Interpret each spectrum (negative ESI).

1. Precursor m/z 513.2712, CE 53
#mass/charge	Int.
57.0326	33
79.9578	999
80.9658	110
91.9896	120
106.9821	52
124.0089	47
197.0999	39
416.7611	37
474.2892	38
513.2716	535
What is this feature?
Ion C26H42NO7S-, likely [M-H]- of C26H43NO7S; structure open. Class: Steroids and steroid derivatives. What was isolated is the M+1 isotope of that ion. Confidence 0.82. RT 6.3 min.

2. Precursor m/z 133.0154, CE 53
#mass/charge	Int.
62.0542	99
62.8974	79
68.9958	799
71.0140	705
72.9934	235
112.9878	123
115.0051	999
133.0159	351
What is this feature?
Ion formula probably C5HN4O-. This scan alone may not settle the call. RT 6.5 min.

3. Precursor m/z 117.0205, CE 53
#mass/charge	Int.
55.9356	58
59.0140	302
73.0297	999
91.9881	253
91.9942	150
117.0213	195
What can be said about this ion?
Losses from the precursor: CO2 to 73.0297. Low-mass fragments fit 73.0297 C3H5O2-, 59.0140 C2H3O2-. RT 6.5 min.

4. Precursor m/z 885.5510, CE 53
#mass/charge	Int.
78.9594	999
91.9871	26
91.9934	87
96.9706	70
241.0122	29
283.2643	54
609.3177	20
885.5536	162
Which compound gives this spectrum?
Probably PI 38:4, C47H83O13P, as [M-H]-. Confidence 0.81. RT 6.6 min.

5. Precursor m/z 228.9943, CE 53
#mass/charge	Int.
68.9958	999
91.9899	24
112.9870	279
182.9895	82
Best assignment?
Ion formula probably C4H3F6O4-. Confidence 0.84. RT 6.6 min.

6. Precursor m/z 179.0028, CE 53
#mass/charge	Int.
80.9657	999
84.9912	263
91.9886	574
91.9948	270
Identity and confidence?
Reads as inorganic or metal-containing ion. This scan alone may not settle the call. Confidence 0.78. RT 6.6 min.

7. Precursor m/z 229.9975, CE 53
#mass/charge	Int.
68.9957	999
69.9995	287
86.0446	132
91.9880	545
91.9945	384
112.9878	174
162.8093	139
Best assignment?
The ion is C4H3F6O4-. What was isolated is the M+1 isotope of that ion. RT 6.7 min.

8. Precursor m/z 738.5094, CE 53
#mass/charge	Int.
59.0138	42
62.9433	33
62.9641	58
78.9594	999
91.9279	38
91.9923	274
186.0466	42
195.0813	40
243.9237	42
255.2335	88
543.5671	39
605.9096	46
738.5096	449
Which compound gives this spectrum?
Ion formula probably C41H73NO8P-. This scan alone may not settle the call. Confidence 0.81. RT 6.7 min.

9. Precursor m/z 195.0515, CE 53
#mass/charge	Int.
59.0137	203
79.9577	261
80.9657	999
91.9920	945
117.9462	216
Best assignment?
Ion formula probably C6H11O7-. This scan alone may not settle the call. Some main peaks are unassigned, so the spectrum may be mixed. RT 6.7 min.

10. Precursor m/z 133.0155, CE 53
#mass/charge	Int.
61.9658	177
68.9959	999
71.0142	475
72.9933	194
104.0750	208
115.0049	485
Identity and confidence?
Ion formula probably C5HN4O-. This scan alone may not settle the call. Some main peaks are unassigned, so the spectrum may be mixed. RT 6.9 min.

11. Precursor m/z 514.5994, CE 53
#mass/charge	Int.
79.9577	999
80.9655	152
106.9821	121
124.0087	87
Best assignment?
Reads as inorganic or metal-containing ion. Confidence 0.80. The spectrum may be mixed. RT 6.9 min.

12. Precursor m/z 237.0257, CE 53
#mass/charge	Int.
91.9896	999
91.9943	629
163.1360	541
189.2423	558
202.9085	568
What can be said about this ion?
Ion formula probably C7H9O9-. This ion alone may not settle the call. Some main peaks are unassigned, so the spectrum may be mixed. RT 6.9 min.

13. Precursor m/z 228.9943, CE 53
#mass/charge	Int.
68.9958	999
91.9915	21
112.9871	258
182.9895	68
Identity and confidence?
Ion formula probably C4H3F6O4-. Confidence 0.84. RT 7.0 min.

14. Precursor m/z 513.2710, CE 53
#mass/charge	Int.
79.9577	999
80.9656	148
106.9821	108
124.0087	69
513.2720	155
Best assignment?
Ion formula probably C26H42NO7S-. What was isolated is the M+1 isotope of that ion. Confidence 0.61. RT 7.0 min.

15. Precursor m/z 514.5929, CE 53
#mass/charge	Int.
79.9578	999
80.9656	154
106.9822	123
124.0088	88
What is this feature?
Reads as inorganic or metal-containing ion. Confidence 0.80. The spectrum may be mixed. RT 7.0 min.

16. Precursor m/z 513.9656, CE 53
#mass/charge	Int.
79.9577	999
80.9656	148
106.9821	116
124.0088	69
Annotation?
Reads as inorganic or metal-containing ion. Confidence 0.80. The spectrum may be mixed. RT 7.0 min.

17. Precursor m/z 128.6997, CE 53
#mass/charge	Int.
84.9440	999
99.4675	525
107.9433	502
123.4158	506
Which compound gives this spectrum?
Reads as inorganic or metal-containing ion. This scan alone may not settle the call. Confidence 0.78. The spectrum may be mixed. RT 7.0 min.

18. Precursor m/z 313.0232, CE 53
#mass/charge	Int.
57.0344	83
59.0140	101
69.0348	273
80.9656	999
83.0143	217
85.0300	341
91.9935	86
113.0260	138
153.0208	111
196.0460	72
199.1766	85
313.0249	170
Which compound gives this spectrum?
Low-mass fragments fit 85.0300 C4H5O2-, 83.0143 C4H3O2-, 69.0348 C4H5O-, 59.0140 C2H3O2-, 57.0344 C3H5O-. Candidate ion formulas, none certain: C9H13O10S- (score 0.24, explains 73%). RT 7.0 min.

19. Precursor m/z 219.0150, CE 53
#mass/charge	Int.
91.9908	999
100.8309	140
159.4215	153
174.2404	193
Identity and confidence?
Ion formula probably C7H7O8-. This scan alone may not settle the call. Confidence 0.69. RT 7.0 min.

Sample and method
Source: Mus musculus
Acquired on: Thermo Q Exactive Orbitrap
Study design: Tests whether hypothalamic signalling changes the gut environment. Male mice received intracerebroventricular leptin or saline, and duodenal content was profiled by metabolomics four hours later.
Material: duodenum intestinal content
Time: 4 h after injection
Treatment: intracerebroventricular leptin
Dose: 3 µg per mouse
This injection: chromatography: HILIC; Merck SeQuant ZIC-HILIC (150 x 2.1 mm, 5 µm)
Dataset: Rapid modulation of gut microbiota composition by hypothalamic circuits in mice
